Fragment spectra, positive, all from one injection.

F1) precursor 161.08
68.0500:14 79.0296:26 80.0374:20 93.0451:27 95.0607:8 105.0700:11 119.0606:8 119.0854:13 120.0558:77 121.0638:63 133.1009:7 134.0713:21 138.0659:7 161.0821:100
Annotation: Small ions: 95.0607 C5H7N2+, 93.0451 C5H5N2+, 79.0296 C4H3N2+, 68.0500 C4H6N+. Retention time: 653 s.

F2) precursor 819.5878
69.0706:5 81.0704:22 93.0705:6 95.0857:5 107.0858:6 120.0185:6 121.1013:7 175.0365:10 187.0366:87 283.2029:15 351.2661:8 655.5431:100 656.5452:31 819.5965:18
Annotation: Small ions: 107.0858 C8H11+, 95.0857 C7H11+, 93.0705 C7H9+, 81.0704 C6H9+. Retention time: 655 s.

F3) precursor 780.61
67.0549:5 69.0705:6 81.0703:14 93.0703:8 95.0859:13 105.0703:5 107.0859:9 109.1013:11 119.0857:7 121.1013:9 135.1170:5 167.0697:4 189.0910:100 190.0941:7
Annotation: Small ions: 119.0857 C9H11+, 109.1013 C8H13+, 107.0859 C8H11+, 95.0859 C7H11+, 93.0703 C7H9+, 81.0703 C6H9+. Retention time: 655 s.

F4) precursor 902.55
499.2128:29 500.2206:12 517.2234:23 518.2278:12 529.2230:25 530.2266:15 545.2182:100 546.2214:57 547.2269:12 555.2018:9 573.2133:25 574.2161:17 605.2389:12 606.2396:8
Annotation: C55H73N4O7+; most likely C55H72N4O7 as [M+H]+. No structure assigned. What was isolated is the M+1 isotope of that ion. (p = 0.83). Retention time: 656 s.

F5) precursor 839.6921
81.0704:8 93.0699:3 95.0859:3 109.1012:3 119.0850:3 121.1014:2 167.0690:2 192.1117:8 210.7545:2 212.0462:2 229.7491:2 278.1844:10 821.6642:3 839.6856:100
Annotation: Small ions: 109.1012 C8H13+, 95.0859 C7H11+, 93.0699 C7H9+, 81.0704 C6H9+. Retention time: 657 s.

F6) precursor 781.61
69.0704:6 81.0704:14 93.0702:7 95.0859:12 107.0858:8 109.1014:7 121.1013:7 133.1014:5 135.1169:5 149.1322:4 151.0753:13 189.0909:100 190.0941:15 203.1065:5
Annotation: Small ions: 109.1014 C8H13+, 107.0858 C8H11+, 95.0859 C7H11+, 93.0702 C7H9+, 81.0704 C6H9+, 69.0704 C5H9+. Retention time: 657 s.

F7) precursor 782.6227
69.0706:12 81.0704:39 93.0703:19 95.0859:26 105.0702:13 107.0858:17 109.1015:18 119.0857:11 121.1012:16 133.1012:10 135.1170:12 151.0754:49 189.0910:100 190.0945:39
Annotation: Small ions: 119.0857 C9H11+, 109.1015 C8H13+, 107.0858 C8H11+, 105.0702 C8H9+, 95.0859 C7H11+, 93.0703 C7H9+, 81.0704 C6H9+. Retention time: 658 s.

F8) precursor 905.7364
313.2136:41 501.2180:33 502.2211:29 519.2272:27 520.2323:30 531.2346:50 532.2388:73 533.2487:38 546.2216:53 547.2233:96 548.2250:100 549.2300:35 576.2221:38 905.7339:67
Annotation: No annotation. Retention time: 658 s.

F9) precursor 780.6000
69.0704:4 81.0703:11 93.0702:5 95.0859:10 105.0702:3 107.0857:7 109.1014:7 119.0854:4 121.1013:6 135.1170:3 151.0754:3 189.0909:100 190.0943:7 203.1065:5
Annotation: Small ions: 109.1014 C8H13+, 107.0857 C8H11+, 95.0859 C7H11+, 93.0702 C7H9+, 81.0703 C6H9+. Retention time: 658 s.

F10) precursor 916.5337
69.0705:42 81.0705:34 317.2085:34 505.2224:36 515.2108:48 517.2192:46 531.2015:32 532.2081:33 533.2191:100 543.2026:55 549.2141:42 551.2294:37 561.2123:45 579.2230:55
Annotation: Small ions: 81.0705 C6H9+, 69.0705 C5H9+. Retention time: 659 s.

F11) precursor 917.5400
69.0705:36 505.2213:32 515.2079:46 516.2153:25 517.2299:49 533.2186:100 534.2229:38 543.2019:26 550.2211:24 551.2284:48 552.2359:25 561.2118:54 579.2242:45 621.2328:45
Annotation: No confident match or formula. Retention time: 659 s.

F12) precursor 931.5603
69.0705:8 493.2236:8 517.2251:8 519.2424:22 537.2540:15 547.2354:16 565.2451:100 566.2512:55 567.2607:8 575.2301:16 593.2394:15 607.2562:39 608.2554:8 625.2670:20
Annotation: Small ions: 69.0705 C5H9+. Retention time: 660 s.

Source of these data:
Organism: Euphorbiaceae
Instrument: Q-Exactive Plus
Study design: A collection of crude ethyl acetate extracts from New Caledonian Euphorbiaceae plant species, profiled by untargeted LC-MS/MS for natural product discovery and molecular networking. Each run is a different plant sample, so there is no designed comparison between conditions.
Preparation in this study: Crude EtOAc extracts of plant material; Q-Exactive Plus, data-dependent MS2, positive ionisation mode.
Setting: New Caledonia
Material: plant crude extract
Extract: ethyl acetate
Method: Q-Exactive Plus, ddMS2, positive mode
Project: New Caledonian Euphorbiaceae part1
Repository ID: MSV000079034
